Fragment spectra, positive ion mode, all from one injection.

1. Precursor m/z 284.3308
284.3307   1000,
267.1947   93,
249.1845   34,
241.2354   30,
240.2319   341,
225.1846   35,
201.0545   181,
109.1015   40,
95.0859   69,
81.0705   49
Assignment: The ion is C19H42N+. A better scan would help confirm this. Observed at 283 s.

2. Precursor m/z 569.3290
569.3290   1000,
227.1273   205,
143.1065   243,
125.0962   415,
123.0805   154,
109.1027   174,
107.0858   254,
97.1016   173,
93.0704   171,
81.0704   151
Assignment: Best ion formula, uncertain: C28H50NaO10+. Observed at 284 s.
Assigned peaks: 81.0704 = C6H9+; 93.0704 = C7H9+; 97.1016 = C7H13+; 107.0858 = C8H11+; 143.1065 = C8H15O2+; 227.1273 = C12H19O4+; 569.3290 = precursor

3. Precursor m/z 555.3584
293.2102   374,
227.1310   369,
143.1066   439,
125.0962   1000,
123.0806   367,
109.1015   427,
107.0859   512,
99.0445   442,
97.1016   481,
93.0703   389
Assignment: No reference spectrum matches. Formula candidates: C36H47N2O3+ (100% of fragment height). Low-mass fragments fit 143.1066 C8H15O2+, 109.1015 C8H13+, 107.0859 C8H11+, 99.0445 C5H7O2+, 97.1016 C7H13+, 93.0703 C7H9+. Observed at 284 s.

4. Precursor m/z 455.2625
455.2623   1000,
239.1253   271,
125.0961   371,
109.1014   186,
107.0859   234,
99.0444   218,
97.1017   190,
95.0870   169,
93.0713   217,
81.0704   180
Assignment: Best ion formula, uncertain: C24H39O8+. A better scan would help confirm this. Observed at 285 s.

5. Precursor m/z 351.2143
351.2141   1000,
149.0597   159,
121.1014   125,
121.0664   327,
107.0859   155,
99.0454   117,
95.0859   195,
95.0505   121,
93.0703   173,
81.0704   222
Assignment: Best ion formula, uncertain: C18H32NaO5+. This spectrum alone may not be enough to confirm it. Observed at 286 s.

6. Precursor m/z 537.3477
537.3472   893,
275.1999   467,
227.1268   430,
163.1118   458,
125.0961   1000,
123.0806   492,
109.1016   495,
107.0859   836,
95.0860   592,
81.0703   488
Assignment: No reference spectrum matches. Formula: undetermined. Low-mass fragments fit 163.1118 C11H15O+, 109.1016 C8H13+, 107.0859 C8H11+, 95.0860 C7H11+, 81.0703 C6H9+. Observed at 286 s.

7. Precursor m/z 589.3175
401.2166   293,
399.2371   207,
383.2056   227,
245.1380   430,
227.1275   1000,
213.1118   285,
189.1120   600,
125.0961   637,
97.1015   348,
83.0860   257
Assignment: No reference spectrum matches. Formula: undetermined. Low-mass fragments fit 97.1015 C7H13+, 83.0860 C6H11+. Observed at 286 s.

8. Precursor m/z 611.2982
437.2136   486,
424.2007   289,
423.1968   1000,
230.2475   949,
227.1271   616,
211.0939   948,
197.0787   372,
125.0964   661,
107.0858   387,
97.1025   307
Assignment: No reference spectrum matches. Formula: undetermined. Low-mass fragments fit 107.0858 C8H11+. Observed at 286 s.

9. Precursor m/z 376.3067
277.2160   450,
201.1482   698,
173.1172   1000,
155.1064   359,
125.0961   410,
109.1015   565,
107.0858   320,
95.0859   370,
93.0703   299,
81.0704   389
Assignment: Likely formula C20H38O5 ([M+NH4]+, ion C20H42NO5+). Confidence 0.89. Observed at 287 s.
Assigned peaks: 81.0704 = C6H9+; 93.0703 = C7H9+; 95.0859 = C7H11+; 107.0858 = C8H11+; 109.1015 = C8H13+; 155.1064 = C9H15O2+; 173.1172 = C9H17O3+; 201.1482 = C11H21O3+; 277.2160 = C18H29O2+ (loss of C2H13NO3)

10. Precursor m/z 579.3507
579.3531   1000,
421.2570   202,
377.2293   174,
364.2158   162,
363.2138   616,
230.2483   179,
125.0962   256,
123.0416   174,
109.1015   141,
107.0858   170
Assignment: Best ion formula, uncertain: C30H52NaO9+. Another ion of the same compound would help confirm this. Confidence 0.73. Observed at 287 s.
Assigned peaks: 107.0858 = C8H11+; 109.1015 = C8H13+; 123.0416 = C5H8NaO2+; 363.2138 = C19H32NaO5+; 377.2293 = C20H34NaO5+; 579.3531 = precursor

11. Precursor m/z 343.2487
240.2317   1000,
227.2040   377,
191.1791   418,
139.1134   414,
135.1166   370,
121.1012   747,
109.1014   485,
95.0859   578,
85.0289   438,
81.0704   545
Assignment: Best ion formula, uncertain: C19H35O5+. Another ion of the same compound would help confirm this. Confidence 0.90. Observed at 289 s.
Assigned peaks: 81.0704 = C6H9+; 85.0289 = C4H5O2+; 95.0859 = C7H11+; 109.1014 = C8H13+; 135.1166 = C10H15+; 191.1791 = C14H23+

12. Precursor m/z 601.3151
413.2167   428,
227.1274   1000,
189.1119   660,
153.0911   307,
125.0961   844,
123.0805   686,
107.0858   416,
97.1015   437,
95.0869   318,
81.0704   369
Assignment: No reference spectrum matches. Formula candidates: C37H45O7+ (78% of fragment height). Top candidate: [M+H]+ of C37H44O7. Under C37H45O7+: main product ions: 227.1274 C12H19O4+, 189.1119 C9H17O4+, 153.0911 C9H13O2+, 107.0858 C8H11+, 97.1015 C7H13+, 81.0704 C6H9+. Observed at 289 s.

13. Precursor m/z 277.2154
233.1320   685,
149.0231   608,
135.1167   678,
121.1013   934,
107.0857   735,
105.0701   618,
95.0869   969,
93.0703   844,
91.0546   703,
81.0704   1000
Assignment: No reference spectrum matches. Formula: undetermined. Low-mass fragments fit 135.1167 C10H15+, 107.0857 C8H11+, 105.0701 C8H9+, 93.0703 C7H9+, 91.0546 C7H7+, 81.0704 C6H9+. Observed at 289 s.

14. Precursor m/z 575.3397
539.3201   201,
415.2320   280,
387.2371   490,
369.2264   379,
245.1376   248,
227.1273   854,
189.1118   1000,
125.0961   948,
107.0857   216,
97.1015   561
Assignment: Best ion formula, uncertain: C29H51O11+. Observed at 289 s.
Assigned peaks: 97.1015 = C7H13+; 107.0857 = C8H11+; 189.1118 = C9H17O4+; 227.1273 = C12H19O4+; 245.1376 = C12H21O5+; 369.2264 = C20H33O6+; 387.2371 = C20H35O7+; 415.2320 = C21H35O8+; 539.3201 = C29H47O9+ (loss of 2 H2O)

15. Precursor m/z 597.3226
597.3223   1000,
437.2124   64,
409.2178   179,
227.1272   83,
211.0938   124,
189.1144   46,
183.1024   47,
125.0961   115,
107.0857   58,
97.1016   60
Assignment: Best ion formula, uncertain: C29H50NaO11+. Observed at 290 s.

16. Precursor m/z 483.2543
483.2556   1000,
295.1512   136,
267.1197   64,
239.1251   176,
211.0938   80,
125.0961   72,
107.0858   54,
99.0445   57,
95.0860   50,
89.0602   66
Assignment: Best ion formula, uncertain: C23H40NaO9+. Confidence 0.59. Observed at 290 s.
Assigned peaks: 89.0602 = C4H9O2+; 95.0860 = C7H11+; 99.0445 = C5H7O2+; 107.0858 = C8H11+; 211.0938 = C9H16NaO4+; 239.1251 = C11H20NaO4+; 267.1197 = C12H20NaO5+; 295.1512 = C14H24NaO5+; 483.2556 = precursor

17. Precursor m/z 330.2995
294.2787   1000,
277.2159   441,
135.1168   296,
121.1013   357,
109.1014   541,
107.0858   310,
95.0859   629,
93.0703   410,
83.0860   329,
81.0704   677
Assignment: Best ion formula, uncertain: C19H40NO3+. Confidence 0.77. Observed at 290 s.
Assigned peaks: 81.0704 = C6H9+; 83.0860 = C6H11+; 93.0703 = C7H9+; 95.0859 = C7H11+; 107.0858 = C8H11+; 109.1014 = C8H13+; 135.1168 = C10H15+; 294.2787 = C19H36NO+ (loss of 2 H2O)

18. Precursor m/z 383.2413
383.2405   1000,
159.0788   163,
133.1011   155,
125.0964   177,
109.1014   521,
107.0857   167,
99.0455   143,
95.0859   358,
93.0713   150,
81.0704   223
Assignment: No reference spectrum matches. Formula: undetermined. Low-mass fragments fit 133.1011 C10H13+, 109.1014 C8H13+, 107.0857 C8H11+, 95.0859 C7H11+, 81.0704 C6H9+. Observed at 291 s.

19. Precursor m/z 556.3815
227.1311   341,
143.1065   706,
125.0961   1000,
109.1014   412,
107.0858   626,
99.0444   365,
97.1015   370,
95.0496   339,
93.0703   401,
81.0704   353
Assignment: Best ion formula, uncertain: C30H54NO8+. Another ion of the same compound would help confirm this. Confidence 0.64. Observed at 291 s.
Assigned peaks: 81.0704 = C6H9+; 93.0703 = C7H9+; 95.0496 = C6H7O+; 97.1015 = C7H13+; 99.0444 = C5H7O2+; 107.0858 = C8H11+; 109.1014 = C8H13+; 143.1065 = C8H15O2+; 227.1311 = C15H17NO+•

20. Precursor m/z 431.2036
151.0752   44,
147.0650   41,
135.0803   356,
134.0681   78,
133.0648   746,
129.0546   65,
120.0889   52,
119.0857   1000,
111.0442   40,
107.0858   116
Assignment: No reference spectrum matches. Formula candidates: C20H35N2O4S2+ (100% of fragment height). Low-mass fragments fit 135.0803 C9H11O+, 129.0546 C6H9O3+, 119.0857 C9H11+, 107.0858 C8H11+. Observed at 291 s.

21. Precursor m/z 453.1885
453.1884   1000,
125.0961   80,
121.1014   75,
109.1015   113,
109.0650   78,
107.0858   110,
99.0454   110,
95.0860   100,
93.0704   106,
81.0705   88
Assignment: Best ion formula, uncertain: C24H30NaO7+. Another ion of the same compound would help confirm this. Observed at 292 s.

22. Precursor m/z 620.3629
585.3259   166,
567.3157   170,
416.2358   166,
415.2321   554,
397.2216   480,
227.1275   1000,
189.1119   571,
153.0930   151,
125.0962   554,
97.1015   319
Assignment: Best ion formula, uncertain: C30H54NO12+. Observed at 292 s.
Assigned peaks: 97.1015 = C7H13+; 189.1119 = C9H17O4+; 227.1275 = C12H19O4+; 397.2216 = C21H33O7+; 415.2321 = C21H35O8+; 567.3157 = C30H47O10+ (loss of 2 H2O + NH3); 585.3259 = C30H49O11+ (loss of H2O + NH3)

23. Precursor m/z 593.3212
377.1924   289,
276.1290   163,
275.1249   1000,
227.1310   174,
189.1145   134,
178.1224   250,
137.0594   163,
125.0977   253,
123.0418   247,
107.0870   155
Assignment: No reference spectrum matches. Formula: undetermined. Observed at 293 s.

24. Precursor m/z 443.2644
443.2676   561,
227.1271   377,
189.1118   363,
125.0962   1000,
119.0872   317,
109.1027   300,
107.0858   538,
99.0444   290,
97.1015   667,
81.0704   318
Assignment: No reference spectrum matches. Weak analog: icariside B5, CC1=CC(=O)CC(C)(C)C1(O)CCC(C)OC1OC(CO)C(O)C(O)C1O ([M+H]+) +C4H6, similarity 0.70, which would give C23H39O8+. Formula: undetermined. Low-mass fragments fit 107.0858 C8H11+, 99.0444 C5H7O2+, 97.1015 C7H13+, 81.0704 C6H9+. Observed at 293 s.

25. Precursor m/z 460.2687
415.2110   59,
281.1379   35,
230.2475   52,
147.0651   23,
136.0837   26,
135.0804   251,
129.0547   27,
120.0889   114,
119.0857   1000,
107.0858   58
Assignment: Best ion formula, uncertain: C26H38NO6+. A better scan would help confirm this. Confidence 0.86. Observed at 294 s.
Assigned peaks: 107.0858 = C8H11+; 119.0857 = C9H11+; 135.0804 = C9H11O+; 230.2475 = C14H32NO+; 415.2110 = C24H31O6+ (loss of C2H7N)

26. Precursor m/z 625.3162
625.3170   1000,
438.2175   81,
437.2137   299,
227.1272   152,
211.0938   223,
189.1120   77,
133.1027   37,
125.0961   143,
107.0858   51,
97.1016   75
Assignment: Best ion formula, uncertain: C30H50NaO12+. Observed at 294 s.
Assigned peaks: 97.1016 = C7H13+; 107.0858 = C8H11+; 189.1120 = C9H17O4+; 211.0938 = C9H16NaO4+; 227.1272 = C12H19O4+; 437.2137 = C21H34NaO8+; 625.3170 = precursor

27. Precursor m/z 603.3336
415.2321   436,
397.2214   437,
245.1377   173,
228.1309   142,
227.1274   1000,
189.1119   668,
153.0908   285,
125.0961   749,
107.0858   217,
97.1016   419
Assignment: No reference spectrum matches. Formula: undetermined. Low-mass fragments fit 107.0858 C8H11+, 97.1016 C7H13+. Observed at 295 s.

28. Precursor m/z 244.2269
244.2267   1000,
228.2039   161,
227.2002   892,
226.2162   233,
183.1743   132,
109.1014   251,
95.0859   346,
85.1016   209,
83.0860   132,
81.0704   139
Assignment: [M+H]+ of C14H29NO2; a weak lead is N-lauroylethanolamine, CCCCCCCCCCCC(=O)NCCO or something close to it. Class: Organonitrogen compounds. Confidence 0.51. Observed at 298 s.
Assigned peaks: 81.0704 = C6H9+; 83.0860 = C6H11+; 85.1016 = C6H13+; 95.0859 = C7H11+; 109.1014 = C8H13+; 183.1743 = C12H23O+ (loss of C2H7NO); 226.2162 = C14H28NO+ (loss of H2O); 227.2002 = C14H27O2+ (loss of NH3); 244.2267 = precursor
Possible structures for C14H29NO2 [M+H]+ (probability): N-lauroylethanolamine, CCCCCCCCCCCC(=O)NCCO (0.51); N-(3-hydroxypropyl)undecanamide, CCCCCCCCCCC(=O)NCCCO (0.11); 2-aminoethyl dodecanoate, CCCCCCCCCCCC(=O)OCCN (0.05); other (0.33)

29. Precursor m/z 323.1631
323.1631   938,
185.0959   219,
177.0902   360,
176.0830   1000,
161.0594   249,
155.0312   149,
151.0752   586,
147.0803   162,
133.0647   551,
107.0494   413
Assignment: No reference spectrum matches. Formula candidates: C21H23O3+ (85% of fragment height). Low-mass fragments fit 107.0494 C7H7O+. Observed at 298 s.

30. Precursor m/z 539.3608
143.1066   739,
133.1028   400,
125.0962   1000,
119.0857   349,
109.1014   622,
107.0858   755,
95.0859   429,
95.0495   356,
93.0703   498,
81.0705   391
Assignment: Best ion formula, uncertain: C30H51O8+. Confidence 0.88. Observed at 300 s.
Assigned peaks: 81.0705 = C6H9+; 93.0703 = C7H9+; 95.0495 = C6H7O+; 95.0859 = C7H11+; 107.0858 = C8H11+; 109.1014 = C8H13+; 119.0857 = C9H11+; 143.1066 = C8H15O2+

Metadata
Listed for the study as a whole: Homo sapiens, environmental samples
Acquired on: Orbitrap (Q-Exactive)
Preparation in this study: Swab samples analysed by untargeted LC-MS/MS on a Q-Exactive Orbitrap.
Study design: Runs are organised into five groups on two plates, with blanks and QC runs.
Sample metadata: material: swab
